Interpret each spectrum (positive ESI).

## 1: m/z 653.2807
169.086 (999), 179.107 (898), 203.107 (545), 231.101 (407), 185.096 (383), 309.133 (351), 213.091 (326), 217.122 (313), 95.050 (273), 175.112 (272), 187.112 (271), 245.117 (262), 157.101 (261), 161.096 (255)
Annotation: Low-mass fragments fit 157.101 C12H13+, 95.050 C6H7O+. Retention 127 s.

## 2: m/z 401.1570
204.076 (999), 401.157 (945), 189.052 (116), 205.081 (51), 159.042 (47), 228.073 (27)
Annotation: Unknown. Retention 127 s.

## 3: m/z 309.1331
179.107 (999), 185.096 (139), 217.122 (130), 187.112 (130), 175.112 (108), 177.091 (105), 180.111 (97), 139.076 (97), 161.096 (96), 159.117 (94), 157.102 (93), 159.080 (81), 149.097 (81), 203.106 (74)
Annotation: Low-mass fragments fit 159.117 C12H15+, 157.102 C12H13+, 149.097 C10H13O+, 139.076 C8H11O2+. Retention 129 s.

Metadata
Organism: Euphorbiaceae
Mass spectrometer: Q-Exactive Plus
Preparation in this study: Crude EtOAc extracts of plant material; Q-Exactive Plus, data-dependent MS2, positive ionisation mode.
Extract: ethyl acetate
Method: Q-Exactive Plus, ddMS2, positive mode
Material: plant crude extract
Setting: New Caledonia
Dataset: New Caledonian Euphorbiaceae part1
Keywords: euphorbiaceae, new-caledonia
MassIVE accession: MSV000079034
